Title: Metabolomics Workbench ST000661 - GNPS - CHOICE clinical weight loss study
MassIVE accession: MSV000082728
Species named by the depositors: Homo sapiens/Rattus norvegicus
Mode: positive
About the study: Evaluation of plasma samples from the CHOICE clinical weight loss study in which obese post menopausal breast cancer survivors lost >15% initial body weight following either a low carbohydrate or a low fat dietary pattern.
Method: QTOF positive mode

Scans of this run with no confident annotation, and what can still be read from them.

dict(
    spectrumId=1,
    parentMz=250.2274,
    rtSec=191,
    ms2=[(107.063, 3), (123.081, 6), (124.087, 46, "C6H10N3+"), (165.126, 2), (166.134, 56, "C9H16N3+ (C6H12 lost)"), (166.154, 2), (167.133, 3), (208.181, 54, "C12H22N3+ (C3H6 lost)"), (250.228, 100, "C15H28N3+ (precursor)")]
)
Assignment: Ion C15H28N3+, likely [M+H]+ of C15H27N3; structure open. Estimated probability 0.87.

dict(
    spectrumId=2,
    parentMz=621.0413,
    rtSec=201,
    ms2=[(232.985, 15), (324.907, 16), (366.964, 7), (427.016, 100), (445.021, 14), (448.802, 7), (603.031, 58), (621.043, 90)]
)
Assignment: Candidate ion formulas, none certain: C22H23O17P2+, score 0.36. Precursor loses H2O to 603.031.

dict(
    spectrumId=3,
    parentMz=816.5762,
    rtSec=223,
    ms2=[(163.115, 1), (184.073, 15, "C5H15NO4P+"), (185.081, 1, "C9H13O4+"), (704.315, 1), (796.036, 1), (798.562, 20, "C44H81NO9P+ (H2O lost)"), (814.012, 1), (816.575, 100, "C44H83NO10P+ (precursor)")]
)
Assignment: Best ion formula, uncertain: C44H83NO10P+. The call may need more than this one scan. Estimated probability 0.78.

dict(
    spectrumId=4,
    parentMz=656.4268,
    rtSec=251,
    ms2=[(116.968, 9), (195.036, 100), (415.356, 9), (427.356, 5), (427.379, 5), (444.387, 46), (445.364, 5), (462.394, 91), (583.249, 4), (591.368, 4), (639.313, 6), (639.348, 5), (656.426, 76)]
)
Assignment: Candidate ion formulas, none certain: C33H64NNaO8P+, score 0.17.

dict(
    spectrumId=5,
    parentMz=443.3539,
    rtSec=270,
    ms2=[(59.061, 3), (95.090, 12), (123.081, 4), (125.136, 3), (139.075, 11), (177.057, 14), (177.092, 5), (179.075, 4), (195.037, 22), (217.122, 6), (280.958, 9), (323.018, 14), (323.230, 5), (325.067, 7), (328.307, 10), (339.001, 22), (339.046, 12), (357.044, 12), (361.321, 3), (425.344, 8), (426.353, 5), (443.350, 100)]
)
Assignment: Best ion formula, uncertain: C29H47O3+. This scan alone may not settle the call.

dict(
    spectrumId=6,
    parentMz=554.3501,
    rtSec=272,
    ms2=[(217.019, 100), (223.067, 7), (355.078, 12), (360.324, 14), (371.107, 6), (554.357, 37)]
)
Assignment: Candidate ion formulas, none certain: C30H52NO6S+, score 0.15.

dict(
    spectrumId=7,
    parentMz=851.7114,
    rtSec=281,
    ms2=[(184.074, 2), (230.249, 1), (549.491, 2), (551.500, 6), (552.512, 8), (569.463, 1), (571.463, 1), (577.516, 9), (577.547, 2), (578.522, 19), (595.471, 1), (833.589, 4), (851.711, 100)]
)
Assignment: Best ion formula, uncertain: C53H96NaO6+. The call may need more than this one scan.

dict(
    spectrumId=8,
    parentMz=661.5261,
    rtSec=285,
    ms2=[(184.074, 75, "C5H15NO4P+"), (659.170, 4), (659.191, 4), (661.530, 100, "C36H74N2O6P+ (precursor)")]
)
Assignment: Ion C36H74N2O6P+, likely [M+H]+ of C36H73N2O6P; structure open. Estimated probability 0.82.

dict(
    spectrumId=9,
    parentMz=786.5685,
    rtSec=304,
    ms2=[(184.073, 44, "C5H15NO4P+"), (195.065, 4, "C10H11O4+"), (768.555, 100, "C43H79NO8P+ (H2O lost)")]
)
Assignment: Best ion formula, uncertain: C43H81NO9P+.

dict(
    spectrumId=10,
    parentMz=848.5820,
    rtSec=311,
    ms2=[(184.074, 5), (549.488, 3), (551.502, 4), (551.534, 1), (575.507, 9), (577.517, 1), (577.546, 1), (603.532, 1), (603.557, 1, "C36H75O6+"), (665.510, 10), (789.510, 12, "C43H75NaO9P+ (C3H9N lost)"), (807.442, 1), (830.441, 1), (830.552, 1), (830.585, 1), (831.527, 1), (845.933, 1), (848.583, 100, "C46H84NNaO9P+ (precursor)")]
)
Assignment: Tentatively the lipid PC 38:4;O (C46H84NO9P, [M+Na]+). This scan alone may not settle the call. Estimated probability 0.58.

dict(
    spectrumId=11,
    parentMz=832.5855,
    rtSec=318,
    ms2=[(184.074, 13, "C5H15NO4P+"), (219.195, 3, "C12H27O3+"), (361.282, 7), (647.501, 49, "C36H72O7P+"), (649.513, 4), (703.381, 3), (723.536, 3, "C42H76O7P+"), (773.505, 7), (787.518, 6), (814.532, 3), (824.494, 5), (832.592, 100, "C48H83NO8P+ (precursor)")]
)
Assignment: Ion C48H83NO8P+, likely [M+H]+ of C48H82NO8P; structure open. Estimated probability 0.73.

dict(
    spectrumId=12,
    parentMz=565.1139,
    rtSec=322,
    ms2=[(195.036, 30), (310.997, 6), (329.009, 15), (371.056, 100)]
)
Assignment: Candidate ion formulas, none certain: C24H25N2O12S+, score 0.17.

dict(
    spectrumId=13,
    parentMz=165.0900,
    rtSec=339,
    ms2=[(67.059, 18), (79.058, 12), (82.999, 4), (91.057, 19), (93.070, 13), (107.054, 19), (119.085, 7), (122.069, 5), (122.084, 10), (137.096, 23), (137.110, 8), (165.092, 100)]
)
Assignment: Precursor loses CO to 137.096, HNCO to 122.084, CH2O2 to 119.085. Small ions: 93.070 C7H9+.

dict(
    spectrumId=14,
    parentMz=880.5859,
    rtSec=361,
    ms2=[(184.074, 12), (478.331, 1), (502.335, 1), (550.325, 1, "C28H50NNaO6P+"), (575.496, 1), (577.510, 1), (599.504, 1), (697.507, 3), (820.335, 1), (820.502, 1), (820.540, 1), (821.506, 2), (862.621, 1), (877.778, 1), (880.585, 100, "C50H84NNaO8P+ (precursor)")]
)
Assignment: Best ion formula, uncertain: C50H84NNaO8P+. This ion alone may not settle the call. Estimated probability 0.53.

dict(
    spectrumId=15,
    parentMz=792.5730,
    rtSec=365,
    ms2=[(184.073, 20, "C5H15NO4P+"), (575.497, 4), (603.537, 100, "C39H71O4+"), (734.559, 6), (775.568, 5), (792.576, 77, "C42H83NO10P+ (precursor)")]
)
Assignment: Best ion formula, uncertain: C42H83NO10P+. Likely class: Glycerophospholipids. Estimated probability 0.75.

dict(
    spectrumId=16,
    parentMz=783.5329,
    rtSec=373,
    ms2=[(125.001, 7, "C2H6O4P+"), (184.074, 100, "C5H15NO4P+"), (185.076, 34), (781.091, 13)]
)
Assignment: Probably PC 34:6;O, C42H72NO9P, as [M+NH4]+. Estimated probability 0.73.

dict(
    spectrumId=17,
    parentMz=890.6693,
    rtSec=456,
    ms2=[(184.073, 15, "C5H15NO4P+"), (429.378, 2), (591.548, 2), (603.535, 3, "C39H71O4+"), (617.550, 1, "C40H73O4+"), (638.583, 22), (762.565, 2), (762.589, 14), (821.609, 1, "C48H86O8P+ (C4H7N lost)"), (821.669, 8, "C49H92NO6P+•"), (833.593, 3, "C48H84NO8P+•"), (890.665, 100, "C52H93NO8P+ (precursor)")]
)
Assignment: Ion C52H93NO8P+, likely [M+H]+ of C52H92NO8P; structure open. This scan alone may not settle the call. Estimated probability 0.70.

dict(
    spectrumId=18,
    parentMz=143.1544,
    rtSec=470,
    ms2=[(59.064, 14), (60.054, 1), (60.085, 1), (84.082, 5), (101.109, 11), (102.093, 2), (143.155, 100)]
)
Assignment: Best ion formula, uncertain: C8H19N2+. The call may need more than this one scan.

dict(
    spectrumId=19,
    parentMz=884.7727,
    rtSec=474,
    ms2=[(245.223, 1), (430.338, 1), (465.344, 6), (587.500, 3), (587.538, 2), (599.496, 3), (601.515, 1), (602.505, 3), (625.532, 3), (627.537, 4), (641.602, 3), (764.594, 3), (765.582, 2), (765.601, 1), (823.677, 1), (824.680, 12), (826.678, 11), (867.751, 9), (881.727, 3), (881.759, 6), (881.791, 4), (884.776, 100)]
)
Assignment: The ion is C56H102NO6+.

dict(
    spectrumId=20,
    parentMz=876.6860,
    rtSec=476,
    ms2=[(184.073, 17, "C5H15NO4P+"), (575.505, 9, "C37H67O4+"), (576.511, 8, "C33H71NO4P+"), (577.520, 62, "C37H69O4+"), (578.522, 7), (579.530, 10), (601.525, 3, "C39H69O4+"), (602.525, 7), (603.534, 43, "C39H71O4+"), (859.781, 3), (876.689, 100, "C52H95NO7P+ (precursor)")]
)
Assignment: Best ion formula, uncertain: C52H95NO7P+. Estimated probability 0.62.

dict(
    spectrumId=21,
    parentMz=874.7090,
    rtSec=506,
    ms2=[(575.503, 100, "C37H67O4+"), (576.508, 8), (577.520, 88, "C37H69O4+"), (600.509, 4), (601.520, 98, "C39H69O4+"), (603.534, 11, "C39H71O4+"), (857.756, 16)]
)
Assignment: Best ion formula, uncertain: C53H96NO8+.

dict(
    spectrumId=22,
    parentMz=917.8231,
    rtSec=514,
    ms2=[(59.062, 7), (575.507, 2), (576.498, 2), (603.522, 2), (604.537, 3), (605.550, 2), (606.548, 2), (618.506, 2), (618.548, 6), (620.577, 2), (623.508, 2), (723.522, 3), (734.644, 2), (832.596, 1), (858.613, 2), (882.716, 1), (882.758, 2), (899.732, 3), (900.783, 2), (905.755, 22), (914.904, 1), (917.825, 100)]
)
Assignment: Best ion formula, uncertain: C57H109N2O6+. This ion alone may not settle the call.
